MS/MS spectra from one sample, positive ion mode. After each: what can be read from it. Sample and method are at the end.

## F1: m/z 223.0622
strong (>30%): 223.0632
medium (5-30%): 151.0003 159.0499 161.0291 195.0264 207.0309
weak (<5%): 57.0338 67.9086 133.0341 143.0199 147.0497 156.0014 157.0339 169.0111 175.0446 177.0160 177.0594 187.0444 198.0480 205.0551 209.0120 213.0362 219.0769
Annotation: Likely metal adduct ion. Estimated probability 0.87. RT 6.2 min.

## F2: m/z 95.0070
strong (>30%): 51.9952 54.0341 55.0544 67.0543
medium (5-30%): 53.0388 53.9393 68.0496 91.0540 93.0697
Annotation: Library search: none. No formula scored well. RT 6.1 min.

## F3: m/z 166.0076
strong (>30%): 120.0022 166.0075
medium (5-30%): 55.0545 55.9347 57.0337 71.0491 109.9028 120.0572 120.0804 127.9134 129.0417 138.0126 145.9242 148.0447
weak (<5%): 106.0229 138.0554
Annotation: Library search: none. No formula scored well. Losses from the precursor: CH2O2 to 120.0022. RT 6.2 min.

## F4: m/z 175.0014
strong (>30%): 131.9957 [C4H3KN3+ loss of HNCO] 175.0016 [C5H4KN4O+ (precursor)]
medium (5-30%): 51.9951 [C3O+•] 55.0545 57.0337 61.9794 71.0491 131.0011 145.0169 149.0120
weak (<5%): 56.9650 83.0490 112.9908
Annotation: [M+K]+ of C5H4N4O; best candidate, uncertain: Hypoxanthine, Oc1ncnc2nc[nH]c12. This ion alone may not settle the call. Estimated probability 0.60. RT 6.2 min.

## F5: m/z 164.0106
strong (>30%): 118.0052 [C5H5KN+ loss of CH2O2] 164.0105 [C6H7KNO2+ (precursor)]
medium (5-30%): 55.9346 107.9057 129.0419 143.9269
weak (<5%): 90.0104 125.9163 136.0156 [C5H7KNO+ loss of CO]
Annotation: Tentative composition C6H7KNO2+. This ion alone may not settle the call. Estimated probability 0.79. RT 6.1 min.

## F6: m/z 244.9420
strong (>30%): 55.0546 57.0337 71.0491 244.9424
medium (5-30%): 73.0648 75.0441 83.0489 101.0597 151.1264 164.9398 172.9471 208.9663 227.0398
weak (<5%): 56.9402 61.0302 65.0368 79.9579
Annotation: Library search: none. No formula scored well. RT 6.1 min.

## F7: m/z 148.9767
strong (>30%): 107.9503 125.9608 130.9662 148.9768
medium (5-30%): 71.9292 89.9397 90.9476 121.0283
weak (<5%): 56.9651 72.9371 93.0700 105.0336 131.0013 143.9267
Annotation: Likely inorganic or metal-containing ion. Estimated probability 0.80. RT 6.2 min.

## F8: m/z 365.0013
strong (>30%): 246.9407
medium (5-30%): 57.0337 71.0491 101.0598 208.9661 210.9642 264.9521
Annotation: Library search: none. No formula scored well. Fragments with one fitting formula: 101.0598 C5H9O2+, 71.0491 C4H7O+, 57.0337 C3H5O+. RT 6.1 min.

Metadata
Organism or sample type: Homo sapiens
Preparation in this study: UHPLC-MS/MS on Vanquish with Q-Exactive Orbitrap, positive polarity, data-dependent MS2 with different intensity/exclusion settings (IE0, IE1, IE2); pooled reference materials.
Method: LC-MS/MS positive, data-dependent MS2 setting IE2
Material: serum (reference material SRM 909c)
Study: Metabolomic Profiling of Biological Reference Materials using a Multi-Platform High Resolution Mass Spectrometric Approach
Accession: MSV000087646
